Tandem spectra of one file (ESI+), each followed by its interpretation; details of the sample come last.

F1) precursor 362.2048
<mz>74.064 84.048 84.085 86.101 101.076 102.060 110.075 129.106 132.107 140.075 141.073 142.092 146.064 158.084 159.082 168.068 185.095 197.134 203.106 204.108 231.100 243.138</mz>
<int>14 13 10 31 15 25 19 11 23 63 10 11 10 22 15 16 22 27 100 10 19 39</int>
No annotation. tR 159 s.

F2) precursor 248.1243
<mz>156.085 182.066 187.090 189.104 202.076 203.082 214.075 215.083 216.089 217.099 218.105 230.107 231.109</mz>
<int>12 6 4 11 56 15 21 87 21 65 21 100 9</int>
Likely metal adduct ion. tR 157 s.

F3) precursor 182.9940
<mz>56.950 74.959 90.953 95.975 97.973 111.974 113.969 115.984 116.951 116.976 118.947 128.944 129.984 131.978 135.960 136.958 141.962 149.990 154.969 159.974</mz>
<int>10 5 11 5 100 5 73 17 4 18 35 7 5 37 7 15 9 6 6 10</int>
Likely inorganic or metal-containing ion. tR 13 s.

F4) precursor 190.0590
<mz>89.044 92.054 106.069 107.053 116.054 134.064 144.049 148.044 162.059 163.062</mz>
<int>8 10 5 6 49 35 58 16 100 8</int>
Reads as aluminium adduct ion (AlC10H11O2+). tR 163 s.

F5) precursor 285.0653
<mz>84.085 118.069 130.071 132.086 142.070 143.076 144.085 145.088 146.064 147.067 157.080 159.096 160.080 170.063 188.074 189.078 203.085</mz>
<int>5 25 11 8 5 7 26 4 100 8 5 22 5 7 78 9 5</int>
Ion formula probably C11H14N2O5P+. Some main peaks are unassigned, so the spectrum may be mixed. tR 75 s.

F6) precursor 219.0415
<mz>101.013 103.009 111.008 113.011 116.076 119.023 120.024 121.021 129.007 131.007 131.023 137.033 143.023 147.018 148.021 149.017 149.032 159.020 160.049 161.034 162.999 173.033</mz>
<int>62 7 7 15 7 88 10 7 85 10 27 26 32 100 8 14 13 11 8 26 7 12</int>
Neutral losses: C2H4O2 to 159.020. tR 18 s.

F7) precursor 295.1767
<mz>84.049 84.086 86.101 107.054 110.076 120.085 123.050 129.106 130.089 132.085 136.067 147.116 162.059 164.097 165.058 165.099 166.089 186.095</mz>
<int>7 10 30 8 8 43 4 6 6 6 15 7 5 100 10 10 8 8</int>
Ion formula probably C14H23N4O3+. This spectrum alone may not be enough to confirm it. tR 157 s.

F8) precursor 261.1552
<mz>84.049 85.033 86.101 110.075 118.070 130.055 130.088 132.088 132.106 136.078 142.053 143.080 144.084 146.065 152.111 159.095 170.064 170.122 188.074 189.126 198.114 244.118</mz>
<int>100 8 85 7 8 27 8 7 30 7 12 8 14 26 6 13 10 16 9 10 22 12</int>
Ion formula probably C10H21N4O4+. This spectrum alone may not be enough to confirm it. Some main peaks are unassigned, so the spectrum may be mixed. tR 139 s.

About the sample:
Organism: Mus musculus
Acquired on: impact
Preparation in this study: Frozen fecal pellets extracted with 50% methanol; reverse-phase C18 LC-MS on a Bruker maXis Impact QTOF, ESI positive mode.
Extract: 50% methanol
Infection phase: pre
Treatment: uninfected control
Time: day 0 post-infection
Latitude and longitude as deposited: 32.84 N, 117.26 W
Material: feces
Health: healthy
Method: LC-MS C18 positive ESI, maXis Impact
MassIVE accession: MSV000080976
